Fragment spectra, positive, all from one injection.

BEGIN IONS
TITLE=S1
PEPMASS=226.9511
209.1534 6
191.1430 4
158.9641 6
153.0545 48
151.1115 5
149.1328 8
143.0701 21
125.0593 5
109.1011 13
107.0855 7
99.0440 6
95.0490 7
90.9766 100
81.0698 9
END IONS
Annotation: Likely salt cluster ion: C3HO4F3Na3+. A better scan would help confirm this. (p = 0.95). Eluted at 3.5 min.

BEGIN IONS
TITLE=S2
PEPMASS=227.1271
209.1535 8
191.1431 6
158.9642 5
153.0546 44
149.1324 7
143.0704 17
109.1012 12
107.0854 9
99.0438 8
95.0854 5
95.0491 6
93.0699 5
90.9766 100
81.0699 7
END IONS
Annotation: Best ion formula, uncertain: C12H19O4+. Some main peaks are unassigned, so the spectrum may be mixed. Eluted at 3.5 min.

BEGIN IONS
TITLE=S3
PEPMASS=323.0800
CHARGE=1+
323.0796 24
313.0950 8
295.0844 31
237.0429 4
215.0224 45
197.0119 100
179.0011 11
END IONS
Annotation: Reads as metal adduct ion. (p = 0.71). Eluted at 3.5 min.

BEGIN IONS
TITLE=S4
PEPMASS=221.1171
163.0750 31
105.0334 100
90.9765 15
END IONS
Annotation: Ion C13H17O3+, likely [M+H]+ of C13H16O3; structure open. (p = 0.85). Eluted at 3.5 min.
Fragment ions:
  163.0750 C10H11O2+ (C3H6O lost)
  105.0334 C7H5O+

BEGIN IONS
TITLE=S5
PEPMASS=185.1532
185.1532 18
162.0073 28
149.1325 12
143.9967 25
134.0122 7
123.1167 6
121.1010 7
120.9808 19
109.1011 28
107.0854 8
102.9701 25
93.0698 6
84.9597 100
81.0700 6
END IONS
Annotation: Ion C11H21O2+, likely [M+H]+ of C11H20O2; structure open. Some main peaks are unassigned, so the spectrum may be mixed. Eluted at 3.5 min.

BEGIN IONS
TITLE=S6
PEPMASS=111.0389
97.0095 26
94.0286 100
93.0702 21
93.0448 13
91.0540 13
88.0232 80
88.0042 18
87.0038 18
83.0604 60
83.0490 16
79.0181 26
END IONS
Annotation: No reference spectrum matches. No confident formula. Eluted at 3.5 min.

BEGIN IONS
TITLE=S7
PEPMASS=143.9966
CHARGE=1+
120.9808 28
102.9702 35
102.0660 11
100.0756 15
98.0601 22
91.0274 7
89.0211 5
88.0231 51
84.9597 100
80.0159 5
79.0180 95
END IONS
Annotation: Likely calcium adduct ion: CaC3H6NO3+. (p = 0.58). Eluted at 3.6 min.

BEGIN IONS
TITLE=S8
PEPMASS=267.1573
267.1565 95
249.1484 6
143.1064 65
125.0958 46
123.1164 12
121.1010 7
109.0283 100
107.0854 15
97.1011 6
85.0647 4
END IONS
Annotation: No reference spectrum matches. Tentative formulas, best first: C15H23O4+ (score 0.83, explains 96%). Under C15H23O4+: main product ions: 249.1484 C15H21O3+, 143.1064 C8H15O2+, 125.0958 C8H13O+, 123.1164 C9H15+, 121.1010 C9H13+, 109.0283 C6H5O2+, 107.0854 C8H11+, 97.1011 C7H13+, 85.0647 C5H9O+. Eluted at 3.6 min.

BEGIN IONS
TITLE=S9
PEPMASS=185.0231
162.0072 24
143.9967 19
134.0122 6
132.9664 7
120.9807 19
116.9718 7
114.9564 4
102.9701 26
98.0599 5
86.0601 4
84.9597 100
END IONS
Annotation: Reads as inorganic or metal-containing ion. (p = 0.80). Eluted at 3.6 min.

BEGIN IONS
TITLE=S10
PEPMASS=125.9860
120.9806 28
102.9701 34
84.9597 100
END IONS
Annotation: Likely calcium adduct ion: CaC3H4NO2+. (p = 0.65). Eluted at 3.6 min.

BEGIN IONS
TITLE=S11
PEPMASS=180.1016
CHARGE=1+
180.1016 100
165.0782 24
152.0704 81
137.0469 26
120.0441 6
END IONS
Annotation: [M+H]+ of C10H13NO2; best candidate, uncertain: ethyl 4-(methylamino)benzoate, CCOC(=O)c1ccc(NC)cc1. Class: Benzene and substituted derivatives. (p = 0.54). Eluted at 3.7 min.
Ranked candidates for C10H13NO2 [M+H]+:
  ethyl 4-(methylamino)benzoate, CCOC(=O)c1ccc(NC)cc1: 54%
  none of these: 46%
Fragment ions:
  180.1016 C10H14NO2+ (precursor)
  165.0782 C9H11NO2+•
  152.0704 C8H10NO2+ (C2H4 lost)
  137.0469 C7H7NO2+•
  120.0441 C7H6NO+ (C3H8O lost)

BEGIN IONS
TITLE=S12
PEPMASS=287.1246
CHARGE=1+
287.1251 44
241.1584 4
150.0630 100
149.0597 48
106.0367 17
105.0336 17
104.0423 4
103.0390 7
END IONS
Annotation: Best ion formula, uncertain: C15H20NaO4+. Some main peaks are unassigned, so the spectrum may be mixed. Eluted at 3.7 min.

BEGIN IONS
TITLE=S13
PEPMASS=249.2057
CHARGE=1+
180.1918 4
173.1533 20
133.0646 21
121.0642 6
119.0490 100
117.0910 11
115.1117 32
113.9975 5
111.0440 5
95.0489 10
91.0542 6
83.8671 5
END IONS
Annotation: Ion C13H29O4+, likely [M+H]+ of C13H28O4; structure open. Eluted at 3.8 min.

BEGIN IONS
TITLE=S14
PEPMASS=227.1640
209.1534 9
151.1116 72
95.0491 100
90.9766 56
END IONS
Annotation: Ion C13H23O3+, likely [M+H]+ of C13H22O3; structure open. (p = 0.89). Eluted at 3.8 min.
Fragment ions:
  209.1534 C13H21O2+ (H2O lost)
  151.1116 C10H15O+ (C3H8O2 lost)
  95.0491 C6H7O+

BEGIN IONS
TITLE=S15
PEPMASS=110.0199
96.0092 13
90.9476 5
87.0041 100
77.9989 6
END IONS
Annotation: Likely magnesium adduct ion: MgC2H4N3O+. (p = 0.92). Eluted at 3.9 min.

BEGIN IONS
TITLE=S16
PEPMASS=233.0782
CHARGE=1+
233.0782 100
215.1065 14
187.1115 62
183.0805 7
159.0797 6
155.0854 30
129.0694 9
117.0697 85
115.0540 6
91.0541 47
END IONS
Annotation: Best ion formula, uncertain: C11H14NaO4+. (p = 0.50). Eluted at 3.9 min.
Fragment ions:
  233.0782 C11H14NaO4+ (precursor)
  159.0797 C11H11O+ (H3NaO3 lost)
  129.0694 C10H9+
  117.0697 C9H9+
  115.0540 C9H7+
  91.0541 C7H7+

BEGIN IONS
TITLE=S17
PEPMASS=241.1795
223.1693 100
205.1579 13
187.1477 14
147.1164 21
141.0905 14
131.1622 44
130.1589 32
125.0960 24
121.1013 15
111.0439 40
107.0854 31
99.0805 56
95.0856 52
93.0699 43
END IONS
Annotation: Ion C14H25O3+, likely [M+H]+ of C14H24O3; structure open. (p = 0.84). Eluted at 4.0 min.
Fragment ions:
  223.1693 C14H23O2+ (H2O lost)
  205.1579 C14H21O+ (2 H2O lost)
  187.1477 C14H19+ (3 H2O lost)
  147.1164 C11H15+ (C3H10O3 lost)
  141.0905 C8H13O2+
  125.0960 C8H13O+
  121.1013 C9H13+
  111.0439 C6H7O2+
  107.0854 C8H11+
  99.0805 C6H11O+
  95.0856 C7H11+
  93.0699 C7H9+

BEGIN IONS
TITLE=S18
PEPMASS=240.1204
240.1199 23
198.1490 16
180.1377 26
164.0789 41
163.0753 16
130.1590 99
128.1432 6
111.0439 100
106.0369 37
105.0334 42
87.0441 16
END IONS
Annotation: Best ion formula, uncertain: C10H19NNaO4+. A better scan would help confirm this. Some main peaks are unassigned, so the spectrum may be mixed. Eluted at 4.0 min.

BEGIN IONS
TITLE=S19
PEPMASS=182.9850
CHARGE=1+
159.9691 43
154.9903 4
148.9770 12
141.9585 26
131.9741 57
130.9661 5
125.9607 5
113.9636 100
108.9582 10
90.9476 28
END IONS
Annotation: Likely iron adduct ion: FeC5H7N2O2+. (p = 0.91). Eluted at 4.1 min.

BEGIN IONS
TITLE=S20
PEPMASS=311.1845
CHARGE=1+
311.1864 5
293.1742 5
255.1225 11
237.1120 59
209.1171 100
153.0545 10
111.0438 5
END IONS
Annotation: Ion C17H27O5+, likely [M+H]+ of C17H26O5; structure open. (p = 0.83). Eluted at 4.2 min.
Fragment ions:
  311.1864 C17H27O5+ (precursor)
  293.1742 C17H25O4+ (H2O lost)
  255.1225 C13H19O5+ (C4H8 lost)
  237.1120 C13H17O4+ (C4H10O lost)
  209.1171 C12H17O3+
  153.0545 C8H9O3+
  111.0438 C6H7O2+

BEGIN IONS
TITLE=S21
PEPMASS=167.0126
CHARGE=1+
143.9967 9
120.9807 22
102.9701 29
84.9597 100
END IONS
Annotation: Reads as inorganic or metal-containing ion. (p = 0.80). Eluted at 4.3 min.

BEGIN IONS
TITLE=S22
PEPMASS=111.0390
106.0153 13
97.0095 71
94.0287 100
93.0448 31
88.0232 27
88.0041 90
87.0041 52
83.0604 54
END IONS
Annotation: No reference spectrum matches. No confident formula. Eluted at 4.4 min.

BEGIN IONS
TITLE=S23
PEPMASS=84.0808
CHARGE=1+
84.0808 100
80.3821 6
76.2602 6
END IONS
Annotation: Ion formula C5H10N+; adduct and structure open. A better scan would help confirm this. Eluted at 4.4 min.

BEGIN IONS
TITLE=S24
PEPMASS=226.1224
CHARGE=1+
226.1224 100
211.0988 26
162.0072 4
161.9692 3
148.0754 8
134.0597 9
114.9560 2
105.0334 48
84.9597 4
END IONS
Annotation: [M+H]+ of C15H15NO, probably [4-(dimethylamino)phenyl]-phenylmethanone, CN(C)c1ccc(C(=O)c2ccccc2)cc1. Class: Benzene and substituted derivatives. (p = 0.72). Eluted at 4.4 min.
Ranked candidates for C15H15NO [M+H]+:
  [4-(dimethylamino)phenyl]-phenylmethanone, CN(C)c1ccc(C(=O)c2ccccc2)cc1: 72%
  none of these: 28%
Fragment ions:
  226.1224 C15H16NO+ (precursor)
  211.0988 C14H13NO+•
  148.0754 C9H10NO+ (piece *C(=O)c1ccc(N(C)C)cc1)
  134.0597 C8H8NO+ (C7H8 lost)
  105.0334 C7H5O+ benzoyl

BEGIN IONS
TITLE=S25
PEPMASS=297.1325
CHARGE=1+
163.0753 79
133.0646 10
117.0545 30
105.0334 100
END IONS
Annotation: Ion C15H21O6+, likely [M+H]+ of C15H20O6; structure open. (p = 0.71). Eluted at 4.5 min.
Fragment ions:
  163.0753 C10H11O2+
  133.0646 C9H9O+
  117.0545 C5H9O3+
  105.0334 C7H5O+

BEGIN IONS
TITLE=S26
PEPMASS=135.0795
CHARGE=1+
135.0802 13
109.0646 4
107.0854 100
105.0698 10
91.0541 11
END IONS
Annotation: Ion C9H11O+, likely [M+H]+ of C9H10O; structure open. Class: Benzene and substituted derivatives. (p = 0.88). Eluted at 4.5 min.
Ranked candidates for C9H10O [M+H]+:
  3,4-Dimethylbenzaldehyde, Cc1ccc(C=O)cc1C: 15%
  2,4-Dimethylbenzaldehyde, Cc1ccc(C=O)c(C)c1: 7%
  3,5-Dimethylbenzaldehyde, Cc1cc(C)cc(C=O)c1: 4%
  none of these: 74%
Fragment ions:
  135.0802 C9H11O+ (precursor)
  109.0646 C7H9O+ (C2H2 lost)
  107.0854 C8H11+ (CO lost)
  105.0698 C8H9+ (CH2O lost)
  91.0541 C7H7+ (C2H4O lost)

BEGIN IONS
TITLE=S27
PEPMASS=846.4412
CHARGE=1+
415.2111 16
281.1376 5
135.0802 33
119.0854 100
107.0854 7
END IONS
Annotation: [2M+NH4]+ of C24H30O6; a weak lead is Dimethyldibenzylidene sorbitol, Cc1ccc(C2OC3COC(c4ccc(C)c(C)c4)OC3C(C(O)CO)O2)cc1C or something close to it. This ion alone may not settle the call. (p = 0.53). Eluted at 4.5 min.
Fragment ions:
  415.2111 C24H31O6+
  281.1376 C15H21O5+
  135.0802 C9H11O+
  119.0854 C9H11+
  107.0854 C8H11+

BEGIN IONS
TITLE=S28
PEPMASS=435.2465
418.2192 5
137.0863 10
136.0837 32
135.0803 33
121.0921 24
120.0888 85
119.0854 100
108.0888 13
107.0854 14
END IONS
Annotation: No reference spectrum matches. No confident formula. By mass alone: 119.0854 C9H11+, 107.0854 C8H11+. Eluted at 4.5 min.

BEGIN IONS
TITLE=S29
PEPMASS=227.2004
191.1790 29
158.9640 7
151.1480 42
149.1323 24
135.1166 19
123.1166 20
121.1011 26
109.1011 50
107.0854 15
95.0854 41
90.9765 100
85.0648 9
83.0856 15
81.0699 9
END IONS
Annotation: Ion C14H27O2+, likely [M+H]+ of C14H26O2; structure open. (p = 0.94). Eluted at 4.5 min.
Fragment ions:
  191.1790 C14H23+ (2 H2O lost)
  151.1480 C11H19+ (C3H8O2 lost)
  149.1323 C11H17+ (C3H10O2 lost)
  123.1166 C9H15+
  121.1011 C9H13+
  109.1011 C8H13+
  107.0854 C8H11+
  95.0854 C7H11+
  85.0648 C5H9O+
  83.0856 C6H11+
  81.0699 C6H9+

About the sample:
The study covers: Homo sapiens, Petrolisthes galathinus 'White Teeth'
Instrument: Q Exactive
Sample metadata: method: C18 reverse phase, ESI positive, Q Exactive; extract: methanol-water (1:1)
Project: phase2 1000 teeth
